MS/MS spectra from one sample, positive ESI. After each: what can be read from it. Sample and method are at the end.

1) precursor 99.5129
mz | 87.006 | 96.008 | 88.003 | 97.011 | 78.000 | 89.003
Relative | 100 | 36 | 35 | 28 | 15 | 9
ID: No confident formula. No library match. tR 9.2 min.

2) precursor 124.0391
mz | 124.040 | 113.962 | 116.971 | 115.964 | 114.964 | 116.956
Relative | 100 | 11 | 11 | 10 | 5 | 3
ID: Tentative composition C6H6NO2+. A better scan would help confirm this. tR 9.2 min.

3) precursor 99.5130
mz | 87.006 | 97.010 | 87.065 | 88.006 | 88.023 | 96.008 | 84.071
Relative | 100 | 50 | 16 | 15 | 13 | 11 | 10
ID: No confident formula. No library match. tR 9.2 min.

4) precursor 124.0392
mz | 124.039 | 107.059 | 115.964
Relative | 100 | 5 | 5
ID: Tentative composition C6H6NO2+. A better scan would help confirm this. tR 9.2 min.

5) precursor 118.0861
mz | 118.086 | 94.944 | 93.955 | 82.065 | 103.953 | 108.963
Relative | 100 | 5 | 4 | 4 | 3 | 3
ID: Tentative composition C5H12NO2+. tR 9.3 min.

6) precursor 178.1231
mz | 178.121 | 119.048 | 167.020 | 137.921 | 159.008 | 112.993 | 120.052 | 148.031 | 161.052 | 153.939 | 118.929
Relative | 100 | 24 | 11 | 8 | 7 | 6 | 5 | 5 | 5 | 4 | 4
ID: Tentative composition C11H16NO+. A better scan would help confirm this. tR 9.3 min.

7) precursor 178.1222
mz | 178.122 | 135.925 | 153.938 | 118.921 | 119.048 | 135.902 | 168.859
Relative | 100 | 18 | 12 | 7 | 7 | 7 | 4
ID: The ion is C11H16NO+. A better scan would help confirm this. tR 9.4 min.

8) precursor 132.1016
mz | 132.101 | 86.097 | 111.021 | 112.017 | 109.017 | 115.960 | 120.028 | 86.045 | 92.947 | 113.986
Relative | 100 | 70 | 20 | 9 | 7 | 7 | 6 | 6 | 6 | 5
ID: [M+H]+ of C6H13NO2; a weak lead is Leucine, CC(C)CC(N)C(=O)O or something close to it. Class: Carboxylic acids and derivatives. tR 9.4 min.
Peak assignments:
86.097 = C5H12N+ (CH2O2 lost)
132.101 = precursor
Chance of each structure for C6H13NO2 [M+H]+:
Leucine, CC(C)CC(N)C(=O)O: 0.61
Isoleucine, CCC(C)C(N)C(=O)O: 0.08
other: 0.31

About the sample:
Instrument: maXis
Study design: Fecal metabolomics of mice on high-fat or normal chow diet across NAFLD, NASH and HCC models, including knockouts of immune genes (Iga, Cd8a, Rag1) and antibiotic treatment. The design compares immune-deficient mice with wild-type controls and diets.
Run type: blank
Method: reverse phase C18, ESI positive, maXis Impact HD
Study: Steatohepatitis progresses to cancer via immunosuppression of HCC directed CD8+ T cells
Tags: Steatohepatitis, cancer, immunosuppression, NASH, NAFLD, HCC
